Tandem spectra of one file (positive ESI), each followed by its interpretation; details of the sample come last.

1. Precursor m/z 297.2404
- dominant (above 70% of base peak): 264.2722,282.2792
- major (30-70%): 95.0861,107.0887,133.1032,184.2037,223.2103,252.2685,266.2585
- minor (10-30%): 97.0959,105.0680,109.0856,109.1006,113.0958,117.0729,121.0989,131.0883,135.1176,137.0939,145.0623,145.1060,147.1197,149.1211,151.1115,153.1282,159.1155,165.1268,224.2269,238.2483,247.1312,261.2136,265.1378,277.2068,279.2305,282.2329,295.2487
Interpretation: Best ion formula, uncertain: C18H33O3+. Some main peaks are unassigned, so the spectrum may be mixed. RT = 5.4 min

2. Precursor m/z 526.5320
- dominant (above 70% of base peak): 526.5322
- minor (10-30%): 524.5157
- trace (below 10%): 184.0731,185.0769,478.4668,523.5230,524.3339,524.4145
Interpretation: Formula candidates: C37H68N+ (score 0.31, explains 35%). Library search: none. RT = 8.9 min

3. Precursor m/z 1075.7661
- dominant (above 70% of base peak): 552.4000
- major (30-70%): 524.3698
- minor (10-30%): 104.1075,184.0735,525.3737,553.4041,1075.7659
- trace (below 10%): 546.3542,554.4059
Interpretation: The ion is C54H113N2O14P2+. Another ion of the same compound would help confirm this. Some main peaks are unassigned, so the spectrum may be mixed. RT = 6.6 min

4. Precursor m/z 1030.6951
- dominant (above 70% of base peak): 394.2723,412.2826,464.2806,529.3636
- major (30-70%): 413.2874,500.3032,511.3521,547.3737,565.3834
- minor (10-30%): 337.2520 [C24H33O+],395.2751,430.2955,448.3067,465.2868,482.2917,512.3562,530.3650,548.3779,566.3827
- trace (below 10%): 118.0855 [C5H12NO2+],175.1098,338.2557,339.2640,355.2611,396.2837,414.2971,431.2960,449.3090,466.2670,466.3129,483.3002,501.2991,531.3631,549.3890,568.3568,587.3678
Interpretation: Best ion formula, uncertain: C56H96N5O12+. Another ion of the same compound would help confirm this. (p = 0.72). RT = 4.8 min

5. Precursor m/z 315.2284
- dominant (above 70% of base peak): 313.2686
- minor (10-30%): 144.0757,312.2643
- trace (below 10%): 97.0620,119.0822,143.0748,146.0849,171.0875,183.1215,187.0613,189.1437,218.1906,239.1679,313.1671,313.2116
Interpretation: The ion is C19H32NaO2+. Another ion of the same compound would help confirm this. Some main peaks are unassigned, so the spectrum may be mixed. RT = 7.8 min

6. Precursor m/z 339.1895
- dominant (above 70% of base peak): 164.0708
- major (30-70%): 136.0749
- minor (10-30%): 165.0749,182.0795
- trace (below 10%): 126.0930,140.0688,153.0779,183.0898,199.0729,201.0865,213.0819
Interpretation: Formula candidates: C17H27N2O5+ (score 0.28, explains 74%). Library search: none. RT = 3.5 min

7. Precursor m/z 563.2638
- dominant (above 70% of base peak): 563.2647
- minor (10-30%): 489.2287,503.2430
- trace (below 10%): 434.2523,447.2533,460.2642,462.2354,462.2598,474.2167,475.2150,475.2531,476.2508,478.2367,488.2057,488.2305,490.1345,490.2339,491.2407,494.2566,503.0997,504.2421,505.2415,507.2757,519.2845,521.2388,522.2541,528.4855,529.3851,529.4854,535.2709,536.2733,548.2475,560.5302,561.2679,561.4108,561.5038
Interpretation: Neutral losses: CO to 535.2709, C2H4O2 to 503.2430, C2H5NO2 to 488.2305. Formula: undetermined. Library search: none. RT = 8.5 min

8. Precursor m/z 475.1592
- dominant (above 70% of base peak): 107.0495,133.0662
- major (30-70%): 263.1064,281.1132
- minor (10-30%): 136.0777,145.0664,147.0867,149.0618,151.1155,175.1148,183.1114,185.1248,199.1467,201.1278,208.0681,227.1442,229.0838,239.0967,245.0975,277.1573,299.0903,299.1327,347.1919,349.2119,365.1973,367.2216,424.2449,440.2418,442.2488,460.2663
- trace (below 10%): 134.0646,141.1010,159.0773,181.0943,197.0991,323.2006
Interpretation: Best ion formula, uncertain: C24H27O10+. RT = 3.7 min

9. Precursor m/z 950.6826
- dominant (above 70% of base peak): 412.2820 [C26H38NO3+],414.2977 [C26H40NO3+],430.2934 [C26H40NO4+],466.3073
- major (30-70%): 413.2923,431.3031,448.3044 [C26H42NO5+],464.2814,467.3129
- minor (10-30%): 312.2897 [C19H38NO2+],324.2900 [C20H38NO2+],337.2491,415.3019,432.3083 [C26H42NO4+],449.3084,450.3174,465.2822,472.3035 [C28H42NO5+],482.3217,484.3021,484.3597,488.2805 [C31H38NO4+]
- trace (below 10%): 104.1070 [C5H14NO+],184.0722,338.2563,339.2677 [C24H35O+],433.3109,468.3041,483.3289,485.3028,485.3504,489.3052 [C25H45O9+],496.3008,497.3091 [C27H45O8+],500.3049 [C22H46NO11+],501.3150 [C37H41O+]
Interpretation: Best ion formula, uncertain: C54H96NO12+. Another ion of the same compound would help confirm this. (p = 0.68). RT = 5.3 min

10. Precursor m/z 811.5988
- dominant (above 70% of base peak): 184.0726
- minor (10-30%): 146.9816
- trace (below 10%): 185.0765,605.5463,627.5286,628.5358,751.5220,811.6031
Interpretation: A weak lead: PC 38:4, C46H84NO8P, [M+H]+. What was isolated is the M+1 isotope of that ion. (p = 0.65). RT = 8.6 min

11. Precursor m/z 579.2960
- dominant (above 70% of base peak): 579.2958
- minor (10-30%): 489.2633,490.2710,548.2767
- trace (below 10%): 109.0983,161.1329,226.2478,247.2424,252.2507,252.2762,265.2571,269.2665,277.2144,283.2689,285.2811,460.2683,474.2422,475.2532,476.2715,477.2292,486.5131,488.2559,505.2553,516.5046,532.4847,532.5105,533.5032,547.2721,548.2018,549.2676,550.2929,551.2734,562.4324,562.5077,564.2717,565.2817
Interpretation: Best ion formula, uncertain: C32H44NaO8+. A better scan would help confirm this. RT = 8.5 min

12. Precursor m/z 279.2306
- dominant (above 70% of base peak): 95.0849 [C7H11+]
- major (30-70%): 109.1002 [C8H13+],131.0875
- minor (10-30%): 96.0880,107.0861 [C8H11+],119.0840,121.1045,133.1018 [C10H13+],135.1144,145.1020 [C11H13+],149.1334 [C11H17+],159.1168,172.9536,173.1297,184.0712,228.9826,279.2276
- trace (below 10%): 105.0682,109.0677,110.1046,123.1152,125.0015,127.0751 [C7H11O2+],135.0831,137.0878,148.1214,149.0235,149.0935,154.9387,174.1387,177.1281 [C12H17O+],190.9589,191.1348,209.1535 [C13H21O2+ loss of C5H10],216.9824,240.0819
Interpretation: The ion is C18H31O2+. A better scan would help confirm this. (p = 0.97). RT = 6.0 min

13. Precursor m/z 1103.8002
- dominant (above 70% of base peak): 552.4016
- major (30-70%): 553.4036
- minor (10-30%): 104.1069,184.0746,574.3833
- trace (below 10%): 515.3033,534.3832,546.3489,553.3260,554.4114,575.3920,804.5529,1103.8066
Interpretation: Best ion formula, uncertain: C56H117N2O14P2+. Some main peaks are unassigned, so the spectrum may be mixed. RT = 6.6 min

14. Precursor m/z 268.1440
- dominant (above 70% of base peak): 268.1432 [C16H18N3O+ (precursor)]
- minor (10-30%): 253.1194
- trace (below 10%): 105.0714,127.0541 [C10H7+],157.1046,160.0524,161.0702 [C9H9N2O+],175.1114 [C12H15O+ loss of C4H3N3],187.0855 [C11H11N2O+ loss of C5H7N],188.0923,203.1067,212.0833,213.0867,214.1011,220.1170,224.1190,225.0876,225.1391 [C15H17N2+ loss of HNCO],226.0970 [C13H12N3O+ loss of C3H6],227.1033,228.1144 [C13H14N3O+ loss of C3H4],229.1140,238.0954 [C14H12N3O+ loss of C2H6],239.1058,240.1114 [C14H14N3O+ loss of C2H4],240.1501 [C15H18N3+ loss of CO],241.1170,242.1676,252.1179,254.0947,254.1274 [C15H16N3O+ loss of CH2],255.1349
Interpretation: Best ion formula, uncertain: C16H18N3O+. (p = 0.67). RT = 3.5 min

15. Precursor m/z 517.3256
- dominant (above 70% of base peak): 464.2802 [C26H42NO4S+ loss of 2 H2O + NH3]
- minor (10-30%): 126.0216 [C2H8NO3S+],208.0645 [C7H14NO4S+],215.1785 [C16H23+],227.1433 [C16H19O+],319.2416,321.2581,337.2509,339.2668 [C24H35O+],462.2665,465.2849
- trace (below 10%): 133.1033 [C7H17S+],149.1320 [C11H17+],159.1184,161.1325 [C12H17+],175.1497,177.1292 [C9H21OS+],189.1621 [C14H21+],199.1460,201.1643 [C15H21+],209.1335 [C16H17+],211.1497 [C13H23S+],213.1632 [C16H21+],225.1624 [C17H21+],227.1785 [C17H23+],229.1573 [C16H21O+],229.1954 [C17H25+],241.1950 [C18H25+],243.1732 [C17H23O+],243.2101 [C18H27+],338.2542,340.2699,356.1844,463.2658,466.2766,502.2308
Interpretation: [M+NH4]+ of C26H45NO6S; best candidate, uncertain: Taurodeoxycholic acid, CC(CCC(=O)NCCS(=O)(=O)O)C1CCC2C3CCC4CC(O)CCC4(C)C3CC(O)C12C. Likely class: Steroids and steroid derivatives. (p = 0.57). RT = 4.3 min.
Chance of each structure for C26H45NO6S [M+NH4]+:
Taurodeoxycholic acid, CC(CCC(=O)NCCS(=O)(=O)O)C1CCC2C3CCC4CC(O)CCC4(C)C3CC(O)C12C: 57%
CC(CCC(=O)NCCS(=O)(=O)O)C1CCC2C3C(O)CC4CCCCC4(C)C3CC(O)C12C: 5%
CC(CCC(=O)NCCS(=O)(=O)O)C1CCC2C1C(C)CC1C2C(O)CC2CC(O)CCC21C: 4%
not listed: 34%

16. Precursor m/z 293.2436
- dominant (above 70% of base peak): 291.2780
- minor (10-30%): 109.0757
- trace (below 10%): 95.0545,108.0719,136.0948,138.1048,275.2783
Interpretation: The ion is C17H34NaO2+. Another ion of the same compound would help confirm this. Some main peaks are unassigned, so the spectrum may be mixed. RT = 8.4 min

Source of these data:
Source given for the study: animalia
Acquired on: maXis
Preparation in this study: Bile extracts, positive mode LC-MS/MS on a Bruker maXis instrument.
Method: positive mode LC-MS/MS, maXis
Material: bile
Project: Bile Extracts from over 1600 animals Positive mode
